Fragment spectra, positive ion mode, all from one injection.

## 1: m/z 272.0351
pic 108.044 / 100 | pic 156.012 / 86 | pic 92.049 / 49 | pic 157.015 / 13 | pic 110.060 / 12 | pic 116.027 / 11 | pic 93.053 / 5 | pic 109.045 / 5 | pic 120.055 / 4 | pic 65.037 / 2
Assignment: Formula candidates: C9H10N3O5S+ (100% of fragment height). RT 2.6 min.

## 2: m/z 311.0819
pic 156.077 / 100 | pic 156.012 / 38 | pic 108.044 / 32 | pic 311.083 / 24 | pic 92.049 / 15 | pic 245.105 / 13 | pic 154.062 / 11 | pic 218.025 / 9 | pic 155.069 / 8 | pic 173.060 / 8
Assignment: Likely Sulfadimethoxine, COc1cc(NS(=O)(=O)c2ccc(N)cc2)nc(OC)n1 (C12H14N4O4S, [M+H]+). Likely class: Benzene and substituted derivatives. (p = 0.79). RT 3.8 min.
Chance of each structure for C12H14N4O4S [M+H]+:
Sulfadimethoxine, COc1cc(NS(=O)(=O)c2ccc(N)cc2)nc(OC)n1: 79%
sulphamoprine, COc1cc(OC)nc(NS(=O)(=O)c2ccc(N)cc2)n1: 9%
Sulfadoxine, COc1ncnc(NS(=O)(=O)c2ccc(N)cc2)c1OC: 5%
something else: 7%
Peak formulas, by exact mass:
311.083 = C12H15N4O4S+ precursor
245.105 = C12H13N4O2+ loss of H2O2S
218.025 = C6H8N3O4S+ loss of C6H7N
156.077 = C6H10N3O2+
156.012 = C6H6NO2S+
154.062 = C6H8N3O2+
108.044 = C6H6NO+
92.049 = C6H6N+

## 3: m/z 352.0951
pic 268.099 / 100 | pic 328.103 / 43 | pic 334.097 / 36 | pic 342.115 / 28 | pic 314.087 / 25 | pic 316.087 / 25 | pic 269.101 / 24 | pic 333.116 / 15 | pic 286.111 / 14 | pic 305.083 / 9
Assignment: Likely Coumarin 314, CCOC(=O)c1cc2cc3c4c(c2oc1=O)CCCN4CCC3 (C18H19NO4, [M+K]+). Much of the strong signal is not assigned to this ion. RT 5.7 min.

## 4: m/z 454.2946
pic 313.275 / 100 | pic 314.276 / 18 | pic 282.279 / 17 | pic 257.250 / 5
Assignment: Probably LPE 16:0, C21H44NO7P, as [M+H]+. (p = 0.83). RT 6.5 min.
Peak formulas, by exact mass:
313.275 = C19H37O3+
282.279 = C18H36NO+
257.250 = C16H33O2+

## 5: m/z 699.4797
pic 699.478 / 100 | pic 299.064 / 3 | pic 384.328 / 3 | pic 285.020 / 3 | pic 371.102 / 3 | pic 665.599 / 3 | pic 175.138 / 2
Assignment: Best ion formula, uncertain: C38H69NO8P+. The selected precursor is its M+1 isotope peak. RT 9.0 min.

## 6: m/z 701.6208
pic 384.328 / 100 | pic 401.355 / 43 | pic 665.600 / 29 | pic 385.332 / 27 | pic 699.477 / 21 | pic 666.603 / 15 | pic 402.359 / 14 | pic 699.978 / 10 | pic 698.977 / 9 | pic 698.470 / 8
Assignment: Best ion formula, uncertain: C44H81N2O4+. Likely class: Fatty Acyls. (p = 0.67). RT 9.1 min.
Chance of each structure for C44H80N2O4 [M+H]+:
CCCCCCC(O)CCCCCCCCCCC(=O)NCc1cccc(CNC(=O)CCCCCCCCCCC(O)CCCCCC)c1: 28%
CCCCCCC(O)CCCCCCCCCCC(=O)NCc1ccc(CNC(=O)CCCCCCCCCCC(O)CCCCCC)cc1: 17%
CCCCCCCC(O)CCCCCCCCCC(=O)NCc1cccc(CNC(=O)CCCCCCCCCC(O)CCCCCCC)c1: 3%
something else: 52%
Peak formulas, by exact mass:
665.600 = C44H77N2O2+ loss of 2 H2O
401.355 = C26H45N2O+
384.328 = C26H42NO+

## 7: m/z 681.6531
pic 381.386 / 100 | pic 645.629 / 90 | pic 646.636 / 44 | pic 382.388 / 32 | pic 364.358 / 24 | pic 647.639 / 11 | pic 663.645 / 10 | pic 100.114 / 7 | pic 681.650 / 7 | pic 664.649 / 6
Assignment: Tentatively CCCCCCC(O)CCCCCCCCCCC(=O)NCCCCCCNC(=O)CCCCCCCCCCC(O)CCCCCC or a related isomer (C42H84N2O4, [M+H]+). Likely class: Fatty Acyls. (p = 0.51). RT 9.1 min.
Chance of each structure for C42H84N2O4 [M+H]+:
CCCCCCC(O)CCCCCCCCCCC(=O)NCCCCCCNC(=O)CCCCCCCCCCC(O)CCCCCC: 51%
CCCCCCCCC(O)CCCCCCCCC(=O)NCCCCCCNC(=O)CCCCCCCCC(O)CCCCCCCC: 4%
something else: 45%
Peak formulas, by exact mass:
681.650 = C42H85N2O4+ precursor
663.645 = C42H83N2O3+ loss of H2O
645.629 = C42H81N2O2+ loss of 2 H2O
381.386 = C24H49N2O+
364.358 = C24H46NO+
100.114 = C6H14N+

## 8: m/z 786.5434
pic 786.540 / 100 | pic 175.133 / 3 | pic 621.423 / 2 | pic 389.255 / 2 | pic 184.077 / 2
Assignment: Probably PC O-36:6, C44H78NO7P, as [M+Na]+. This ion alone may not settle the call. (p = 0.77). RT 9.6 min.
Peak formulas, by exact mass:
786.540 = C44H78NNaO7P+ precursor
184.077 = C12H10NO+
175.133 = C9H19O3+

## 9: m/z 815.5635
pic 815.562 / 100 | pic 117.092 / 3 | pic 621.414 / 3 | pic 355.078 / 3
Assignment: Best ion formula, uncertain: C46H81NaO8P+. This ion alone may not settle the call. RT 9.8 min.

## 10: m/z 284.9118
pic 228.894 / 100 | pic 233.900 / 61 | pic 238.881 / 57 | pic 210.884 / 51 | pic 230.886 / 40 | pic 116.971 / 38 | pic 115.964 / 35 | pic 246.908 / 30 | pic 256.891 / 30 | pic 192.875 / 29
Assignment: Reads as inorganic or metal-containing ion. (p = 0.80). RT 10.3 min.

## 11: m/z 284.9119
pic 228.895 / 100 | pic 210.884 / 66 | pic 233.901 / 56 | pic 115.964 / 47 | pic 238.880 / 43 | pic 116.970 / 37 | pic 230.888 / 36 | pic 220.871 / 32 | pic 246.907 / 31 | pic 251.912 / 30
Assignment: Reads as inorganic or metal-containing ion. (p = 0.80). RT 10.8 min.

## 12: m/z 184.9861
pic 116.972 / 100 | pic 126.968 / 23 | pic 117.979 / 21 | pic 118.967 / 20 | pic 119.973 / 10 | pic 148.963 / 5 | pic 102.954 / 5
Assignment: Reads as inorganic or metal-containing ion. (p = 0.80). RT 11.0 min.

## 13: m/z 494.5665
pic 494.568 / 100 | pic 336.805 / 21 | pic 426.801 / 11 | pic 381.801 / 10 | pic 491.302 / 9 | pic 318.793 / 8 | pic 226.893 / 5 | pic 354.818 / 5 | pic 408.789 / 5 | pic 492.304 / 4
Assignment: Reads as inorganic or metal-containing ion. (p = 0.80). RT 11.1 min.

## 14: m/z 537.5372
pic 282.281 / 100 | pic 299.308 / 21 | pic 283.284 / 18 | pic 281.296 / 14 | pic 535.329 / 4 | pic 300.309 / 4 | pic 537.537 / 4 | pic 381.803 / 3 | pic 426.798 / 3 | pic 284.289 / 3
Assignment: Tentatively N-[2-(hexadecanoylamino)ethyl]hexadecanamide, CCCCCCCCCCCCCCCC(=O)NCCNC(=O)CCCCCCCCCCCCCCC or a related isomer (C34H68N2O2, [M+H]+). Likely class: Fatty Acyls. (p = 0.66). RT 11.3 min.
Chance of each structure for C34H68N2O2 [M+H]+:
N-[2-(hexadecanoylamino)ethyl]hexadecanamide, CCCCCCCCCCCCCCCC(=O)NCCNC(=O)CCCCCCCCCCCCCCC: 66%
something else: 34%
Peak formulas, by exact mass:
537.537 = C34H69N2O2+ precursor
299.308 = C18H39N2O+
282.281 = C18H36NO+
281.296 = C18H37N2+

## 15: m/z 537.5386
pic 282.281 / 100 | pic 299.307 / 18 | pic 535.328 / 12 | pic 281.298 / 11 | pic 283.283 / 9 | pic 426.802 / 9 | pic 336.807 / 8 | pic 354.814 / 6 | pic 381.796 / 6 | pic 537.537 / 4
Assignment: Tentatively N-[2-(hexadecanoylamino)ethyl]hexadecanamide, CCCCCCCCCCCCCCCC(=O)NCCNC(=O)CCCCCCCCCCCCCCC or a related isomer (C34H68N2O2, [M+H]+). Likely class: Fatty Acyls. A better scan would help confirm this. (p = 0.61). RT 11.3 min.
Chance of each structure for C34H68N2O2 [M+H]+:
N-[2-(hexadecanoylamino)ethyl]hexadecanamide, CCCCCCCCCCCCCCCC(=O)NCCNC(=O)CCCCCCCCCCCCCCC: 61%
something else: 39%
Peak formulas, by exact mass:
537.537 = C34H69N2O2+ precursor
299.307 = C18H39N2O+
282.281 = C18H36NO+
281.298 = C18H37N2+

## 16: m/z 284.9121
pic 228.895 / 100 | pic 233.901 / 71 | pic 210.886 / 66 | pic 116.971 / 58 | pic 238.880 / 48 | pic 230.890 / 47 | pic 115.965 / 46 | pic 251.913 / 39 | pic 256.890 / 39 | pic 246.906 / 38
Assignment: Reads as inorganic or metal-containing ion. (p = 0.80). RT 11.4 min.

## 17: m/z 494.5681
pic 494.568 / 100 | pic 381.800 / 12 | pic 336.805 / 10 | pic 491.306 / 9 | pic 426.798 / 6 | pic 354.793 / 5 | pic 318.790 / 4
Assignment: Reads as inorganic or metal-containing ion. (p = 0.80). RT 11.5 min.

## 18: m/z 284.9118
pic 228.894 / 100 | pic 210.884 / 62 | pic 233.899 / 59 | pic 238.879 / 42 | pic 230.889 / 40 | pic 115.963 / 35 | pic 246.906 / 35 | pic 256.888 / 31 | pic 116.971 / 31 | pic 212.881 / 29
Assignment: Reads as inorganic or metal-containing ion. (p = 0.80). RT 11.9 min.

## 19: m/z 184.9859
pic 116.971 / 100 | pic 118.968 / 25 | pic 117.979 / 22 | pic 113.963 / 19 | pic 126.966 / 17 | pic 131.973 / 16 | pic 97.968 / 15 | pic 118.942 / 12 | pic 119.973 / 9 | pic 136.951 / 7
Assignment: Reads as inorganic or metal-containing ion. (p = 0.80). RT 12.3 min.

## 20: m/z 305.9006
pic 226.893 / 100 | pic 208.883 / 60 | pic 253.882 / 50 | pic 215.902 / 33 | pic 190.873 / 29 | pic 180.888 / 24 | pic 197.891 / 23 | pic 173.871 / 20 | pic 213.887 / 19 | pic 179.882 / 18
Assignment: Reads as inorganic or metal-containing ion. (p = 0.80). RT 12.4 min.

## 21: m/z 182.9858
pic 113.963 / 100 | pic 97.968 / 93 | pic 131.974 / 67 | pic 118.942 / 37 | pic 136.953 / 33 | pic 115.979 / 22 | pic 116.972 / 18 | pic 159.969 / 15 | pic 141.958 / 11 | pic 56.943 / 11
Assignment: Reads as inorganic or metal-containing ion. (p = 0.80). RT 12.5 min.

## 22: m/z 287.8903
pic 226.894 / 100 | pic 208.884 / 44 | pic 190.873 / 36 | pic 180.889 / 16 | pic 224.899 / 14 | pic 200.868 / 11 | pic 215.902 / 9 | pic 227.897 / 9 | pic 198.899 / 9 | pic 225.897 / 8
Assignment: Reads as inorganic or metal-containing ion. (p = 0.80). RT 12.5 min.

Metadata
Instrument: maXis
Preparation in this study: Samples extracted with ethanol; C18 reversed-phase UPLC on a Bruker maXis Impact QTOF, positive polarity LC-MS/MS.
Sample: run type: standard; method: C18 RP-UPLC maXis Impact positive mode; material: standard mix
Accession: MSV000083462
